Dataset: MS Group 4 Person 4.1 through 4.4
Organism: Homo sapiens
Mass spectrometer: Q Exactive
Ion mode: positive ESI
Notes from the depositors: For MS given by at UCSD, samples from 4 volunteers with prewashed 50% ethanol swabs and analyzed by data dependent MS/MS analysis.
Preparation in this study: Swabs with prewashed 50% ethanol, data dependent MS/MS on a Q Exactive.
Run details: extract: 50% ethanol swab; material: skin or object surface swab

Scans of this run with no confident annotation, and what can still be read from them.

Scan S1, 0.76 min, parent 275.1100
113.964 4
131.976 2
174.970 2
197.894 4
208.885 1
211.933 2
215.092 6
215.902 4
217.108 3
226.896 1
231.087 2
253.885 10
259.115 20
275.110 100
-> Best ion formula, uncertain: C10H20NaO7+. This scan alone may not settle the call.

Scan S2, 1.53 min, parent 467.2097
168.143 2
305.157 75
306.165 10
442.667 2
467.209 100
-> Likely formula C18H36O12 ([M+Na]+, ion C18H36NaO12+). This scan alone may not settle the call. Estimated probability 0.71.
Peak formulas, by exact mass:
- m/z 305.157 C12H26NaO7+ loss of C6H10O5
- m/z 467.209 precursor
Ranked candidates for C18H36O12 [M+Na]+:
- OCCOCCOCCOCCOCCOCCOC1OC(CO)C(O)C(O)C1O (in silico) 0.11
- none of these 0.89

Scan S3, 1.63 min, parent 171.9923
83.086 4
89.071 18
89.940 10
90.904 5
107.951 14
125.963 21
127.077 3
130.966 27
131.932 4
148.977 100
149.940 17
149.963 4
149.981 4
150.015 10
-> Reads as inorganic or metal-containing ion. Estimated probability 0.80.

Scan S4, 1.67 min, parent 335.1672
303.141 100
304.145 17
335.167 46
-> Losses from the precursor: CH4O to 303.141. Tentative formulas, best first: C19H27O3S+ (score 0.11, explains 56%). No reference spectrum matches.

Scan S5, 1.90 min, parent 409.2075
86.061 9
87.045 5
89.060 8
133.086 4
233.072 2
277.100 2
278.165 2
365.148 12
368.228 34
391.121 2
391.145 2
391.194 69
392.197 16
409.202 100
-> By mass alone: 89.060 C4H9O2+, 87.045 C4H7O2+, 86.061 C4H8NO+. No confident formula. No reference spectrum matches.

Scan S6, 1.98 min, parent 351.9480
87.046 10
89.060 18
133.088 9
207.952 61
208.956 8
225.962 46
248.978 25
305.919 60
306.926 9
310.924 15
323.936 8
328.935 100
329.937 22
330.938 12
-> Reads as inorganic or metal-containing ion. Estimated probability 0.65.

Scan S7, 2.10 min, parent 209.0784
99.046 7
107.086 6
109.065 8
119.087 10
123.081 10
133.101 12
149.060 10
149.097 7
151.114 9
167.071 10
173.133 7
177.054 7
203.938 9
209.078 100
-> By mass alone: 107.086 C8H11+. No confident formula. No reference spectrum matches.

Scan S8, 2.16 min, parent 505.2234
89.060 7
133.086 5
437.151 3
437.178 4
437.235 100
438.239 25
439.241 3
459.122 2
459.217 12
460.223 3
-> Losses from the precursor: CH2O2 to 459.217. By mass alone: 89.060 C4H9O2+. No confident formula. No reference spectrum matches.
